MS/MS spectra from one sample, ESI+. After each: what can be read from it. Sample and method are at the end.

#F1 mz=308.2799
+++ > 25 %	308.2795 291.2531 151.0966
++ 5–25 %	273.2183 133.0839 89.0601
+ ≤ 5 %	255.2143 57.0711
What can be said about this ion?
Tentative composition C16H38NO4+. (p = 0.69). It comes off at 1.3 min.
Ranked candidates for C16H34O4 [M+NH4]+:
- 2-[2-(2-decoxyethoxy)ethoxy]ethanol, CCCCCCCCCCOCCOCCOCCO: 20%
- 2-[2-[2-(3-methylnonoxy)ethoxy]ethoxy]ethanol, CCCCCCC(C)CCOCCOCCOCCO: 4%
- 2-[2-[2-(8-methylnonoxy)ethoxy]ethoxy]ethanol, CC(C)CCCCCCCOCCOCCOCCO: 4%
- 2-[2-[2-(2-methylnonoxy)ethoxy]ethoxy]ethanol, CCCCCCCC(C)COCCOCCOCCO: 3%
- not listed: 69%
Peak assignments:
- m/z 308.2795 precursor
- m/z 291.2531 C16H35O4+ (NH3 lost)
- m/z 151.0966 C6H15O4+
- m/z 57.0711 C4H9+

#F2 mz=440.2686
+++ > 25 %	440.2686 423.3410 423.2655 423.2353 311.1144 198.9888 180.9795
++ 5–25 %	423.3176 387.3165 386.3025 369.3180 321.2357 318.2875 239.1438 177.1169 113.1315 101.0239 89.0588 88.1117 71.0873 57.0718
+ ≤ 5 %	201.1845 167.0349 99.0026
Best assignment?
Composition C20H42NO7S+; not identified further. It comes off at 0.9 min.

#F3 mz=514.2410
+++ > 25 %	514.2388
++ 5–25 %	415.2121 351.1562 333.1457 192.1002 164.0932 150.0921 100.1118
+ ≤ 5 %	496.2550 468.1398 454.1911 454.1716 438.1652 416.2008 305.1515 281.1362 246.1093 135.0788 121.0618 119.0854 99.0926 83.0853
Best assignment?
[M+H]+ of C24H31N7O6, probably N-Acetylpuromycin, COc1ccc(CC(NC(C)=O)C(=O)NC2C(CO)OC(n3cnc4c(N(C)C)ncnc43)C2O)cc1. Class: Purine nucleosides. (p = 0.73). It comes off at 0.6 min.
Ranked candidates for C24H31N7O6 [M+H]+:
- N-Acetylpuromycin, COc1ccc(CC(NC(C)=O)C(=O)NC2C(CO)OC(n3cnc4c(N(C)C)ncnc43)C2O)cc1: 73%
- not listed: 27%
Peak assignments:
- m/z 514.2388 precursor
- m/z 454.1716 C22H24N5O6+ (C2H8N2 lost)
- m/z 416.2008 C19H26N7O4+ (C5H6O2 lost)
- m/z 192.1002 C7H10N7+
- m/z 164.0932 C7H10N5+
- m/z 150.0921 C9H12NO+
- m/z 121.0618 C3H9N2O3+
- m/z 119.0854 C9H11+
- m/z 100.1118 C6H14N+
- m/z 99.0926 C5H11N2+
- m/z 83.0853 C6H11+

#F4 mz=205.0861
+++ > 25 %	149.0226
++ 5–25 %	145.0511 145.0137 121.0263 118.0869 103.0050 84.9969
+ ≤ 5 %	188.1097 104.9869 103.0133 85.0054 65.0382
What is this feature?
Tentatively Monobutyl phthalate, CCCCOC(=O)c1ccccc1C(=O)O (C12H14O4, [M+H-H2O]+). Class: Benzene and substituted derivatives. (p = 0.67). It comes off at 1.1 min.
Ranked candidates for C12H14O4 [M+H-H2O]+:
- Monobutyl phthalate, CCCCOC(=O)c1ccccc1C(=O)O: 67%
- Diethyl phthalate, CCOC(=O)c1ccccc1C(=O)OCC: 4%
- not listed: 29%
Peak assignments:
- m/z 149.0226 C8H5O3+ (C4H8 lost)
- m/z 65.0382 C5H5+

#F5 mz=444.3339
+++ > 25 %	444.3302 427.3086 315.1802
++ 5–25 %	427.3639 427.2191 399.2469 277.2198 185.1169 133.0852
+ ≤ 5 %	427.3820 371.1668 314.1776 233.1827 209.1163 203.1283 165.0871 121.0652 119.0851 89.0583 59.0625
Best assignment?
Tentative composition C24H46NO6+. This scan alone may not settle the call. (p = 0.71). It comes off at 1.3 min.
Ranked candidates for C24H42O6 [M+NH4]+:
- CC(C)(C)CC(C)(C)c1ccc(OCCOCCOCCOCCOCCO)cc1: 48%
- not listed: 52%
Peak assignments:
- m/z 444.3302 precursor
- m/z 427.3086 C24H43O6+ (NH3 lost)
- m/z 315.1802 C16H27O6+
- m/z 209.1163 C12H17O3+
- m/z 203.1283 C10H19O4+
- m/z 185.1169 C10H17O3+
- m/z 121.0652 C8H9O+
- m/z 119.0851 C9H11+

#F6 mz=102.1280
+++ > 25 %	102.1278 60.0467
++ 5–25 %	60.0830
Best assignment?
Tentative composition C6H16N+. It comes off at 1.4 min.

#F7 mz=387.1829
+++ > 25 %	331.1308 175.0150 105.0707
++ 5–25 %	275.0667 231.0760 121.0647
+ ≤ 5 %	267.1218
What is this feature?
Fragments with one fitting formula: 105.0707 C8H9+. Candidate ion formulas, none certain: C20H24FN4O3+ (84% of fragment height). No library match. It comes off at 0.7 min.

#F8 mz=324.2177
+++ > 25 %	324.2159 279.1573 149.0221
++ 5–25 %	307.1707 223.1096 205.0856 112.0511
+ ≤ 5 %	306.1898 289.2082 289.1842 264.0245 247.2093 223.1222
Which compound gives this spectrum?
Composition C18H30NO4+; not identified further. This scan alone may not settle the call. (p = 0.92). It comes off at 1.4 min.
Peak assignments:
- m/z 324.2159 precursor
- m/z 279.1573 C16H23O4+ (C2H7N lost)
- m/z 149.0221 C8H5O3+

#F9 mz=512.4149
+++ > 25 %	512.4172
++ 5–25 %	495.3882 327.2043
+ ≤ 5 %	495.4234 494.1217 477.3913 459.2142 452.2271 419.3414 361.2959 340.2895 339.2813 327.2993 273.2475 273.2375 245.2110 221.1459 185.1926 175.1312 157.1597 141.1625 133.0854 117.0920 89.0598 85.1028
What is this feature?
Tentative composition C26H58NO8+. This scan alone may not settle the call. (p = 0.72). It comes off at 1.4 min.
Ranked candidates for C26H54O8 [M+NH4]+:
- Dodecylheptaglycol, CCCCCCCCCCCCOCCOCCOCCOCCOCCOCCOCCO: 25%
- not listed: 75%
Peak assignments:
- m/z 512.4172 precursor
- m/z 495.3882 C26H55O8+ (NH3 lost)
- m/z 245.2110 C14H29O3+
- m/z 157.1597 C10H21O+
- m/z 141.1625 C10H21+
- m/z 133.0854 C6H13O3+
- m/z 117.0920 C6H13O2+
- m/z 89.0598 C4H9O2+

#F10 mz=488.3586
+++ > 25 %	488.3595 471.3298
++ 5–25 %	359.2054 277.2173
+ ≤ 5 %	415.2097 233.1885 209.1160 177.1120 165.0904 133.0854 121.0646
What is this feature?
[M+NH4]+ of C26H46O7, probably CC(C)(C)CC(C)(C)c1ccc(OCCOCCOCCOCCOCCOCCO)cc1. Class: Benzene and substituted derivatives. (p = 0.78). It comes off at 1.1 min.
Ranked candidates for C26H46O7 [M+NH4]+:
- CC(C)(C)CC(C)(C)c1ccc(OCCOCCOCCOCCOCCOCCO)cc1: 78%
- not listed: 22%
Peak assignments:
- m/z 488.3595 precursor
- m/z 471.3298 C26H47O7+ (NH3 lost)
- m/z 359.2054 C18H31O7+
- m/z 233.1885 C16H25O+
- m/z 209.1160 C12H17O3+
- m/z 165.0904 C10H13O2+
- m/z 121.0646 C8H9O+

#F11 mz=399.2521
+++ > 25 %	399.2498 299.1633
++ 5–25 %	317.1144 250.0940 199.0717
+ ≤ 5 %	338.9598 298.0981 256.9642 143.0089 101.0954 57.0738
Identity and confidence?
[M+H]+ of C18H39O7P, probably Tri(butoxyethyl)phosphate, CCCCOCCOP(=O)(OCCOCCCC)OCCOCCCC. This scan alone may not settle the call. (p = 0.73). It comes off at 1.3 min.
Ranked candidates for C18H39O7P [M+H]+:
- Tri(butoxyethyl)phosphate, CCCCOCCOP(=O)(OCCOCCCC)OCCOCCCC: 73%
- not listed: 27%
Peak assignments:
- m/z 399.2498 precursor
- m/z 299.1633 C12H28O6P+
- m/z 199.0717 C6H16O5P+
- m/z 101.0954 C6H13O+

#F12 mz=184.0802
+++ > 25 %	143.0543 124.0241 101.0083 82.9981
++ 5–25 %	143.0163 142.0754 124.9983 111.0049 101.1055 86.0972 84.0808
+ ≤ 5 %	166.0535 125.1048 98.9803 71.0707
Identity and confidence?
Fragments with one fitting formula: 86.0972 C5H12N+, 84.0808 C5H10N+. No confident formula. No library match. It comes off at 1.4 min.

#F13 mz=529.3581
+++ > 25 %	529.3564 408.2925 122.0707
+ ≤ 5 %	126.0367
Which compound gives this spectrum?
C30H49N4O2S+; most likely C30H49N4O2S as [M]+. No structure assigned. (p = 0.88). It comes off at 1.8 min.
Ranked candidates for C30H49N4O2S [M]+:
- CCCCCCCCC=CCCCCCCCC(=O)OCCc1sc[n+](Cc2cnc(C)nc2N)c1C (in silico): 14%
- not listed: 86%
Peak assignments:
- m/z 529.3564 precursor
- m/z 126.0367 C6H8NS+
- m/z 122.0707 C6H8N3+

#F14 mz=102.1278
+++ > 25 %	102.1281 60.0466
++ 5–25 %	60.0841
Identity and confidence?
Tentative composition C6H16N+. It comes off at 1.7 min.

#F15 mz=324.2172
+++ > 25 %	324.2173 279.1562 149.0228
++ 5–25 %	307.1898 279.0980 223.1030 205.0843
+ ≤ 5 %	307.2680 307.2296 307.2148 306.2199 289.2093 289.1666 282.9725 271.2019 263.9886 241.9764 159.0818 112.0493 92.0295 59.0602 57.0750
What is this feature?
Tentative composition C18H30NO4+. This scan alone may not settle the call. It comes off at 1.2 min.

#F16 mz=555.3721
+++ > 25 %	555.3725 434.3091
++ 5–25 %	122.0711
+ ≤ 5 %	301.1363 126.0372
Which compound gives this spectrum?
Tentative composition C32H51N4O2S+. Class: Diazines. (p = 0.68). It comes off at 2.1 min.
Ranked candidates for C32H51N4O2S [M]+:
- CCCCCC=CCC=CCCCCCCCCCC(=O)OCCc1sc[n+](Cc2cnc(C)nc2N)c1C (in silico): 11%
- CCCCCC=CCC=CCCCCCCCCCC(=O)Nc1nc(C)ncc1C[n+]1csc(CCO)c1C (in silico): 4%
- not listed: 85%
Peak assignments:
- m/z 555.3725 precursor
- m/z 434.3091 C26H44NO2S+
- m/z 301.1363 C17H21N2OS+
- m/z 126.0372 C6H8NS+
- m/z 122.0711 C6H8N3+

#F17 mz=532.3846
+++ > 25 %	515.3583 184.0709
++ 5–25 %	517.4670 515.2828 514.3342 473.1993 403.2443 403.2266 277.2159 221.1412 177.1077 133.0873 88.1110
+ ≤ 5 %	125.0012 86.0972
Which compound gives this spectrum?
Precursor loses NH3 to 515.3583. Fragments with one fitting formula: 88.1110 C5H14N+. No confident formula. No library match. It comes off at 1.3 min.

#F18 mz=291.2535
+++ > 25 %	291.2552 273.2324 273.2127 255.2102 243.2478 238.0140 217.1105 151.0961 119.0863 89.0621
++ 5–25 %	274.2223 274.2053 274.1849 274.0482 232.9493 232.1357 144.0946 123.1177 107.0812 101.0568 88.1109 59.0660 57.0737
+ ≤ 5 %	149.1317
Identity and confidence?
Tentative composition C16H35O4+. This scan alone may not settle the call. It comes off at 1.3 min.

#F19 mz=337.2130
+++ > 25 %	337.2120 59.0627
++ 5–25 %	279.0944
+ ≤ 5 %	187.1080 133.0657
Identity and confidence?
Tentative composition C18H34KO3+. This ion alone may not settle the call. It comes off at 1.0 min.

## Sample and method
Organism or sample type: Homo sapiens
Study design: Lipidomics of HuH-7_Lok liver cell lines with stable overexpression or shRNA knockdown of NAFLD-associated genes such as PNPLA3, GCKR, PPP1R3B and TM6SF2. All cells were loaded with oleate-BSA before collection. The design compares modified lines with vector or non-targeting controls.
Sample: strain: HuH-7_Lok; material: HuH-7_Lok liver cell line cells; genotype: non-targeting shRNA control; dose: 200 µM oleate for 24 h; treatment: BSA-oleate; medium: delipidated serum DMEM
Title: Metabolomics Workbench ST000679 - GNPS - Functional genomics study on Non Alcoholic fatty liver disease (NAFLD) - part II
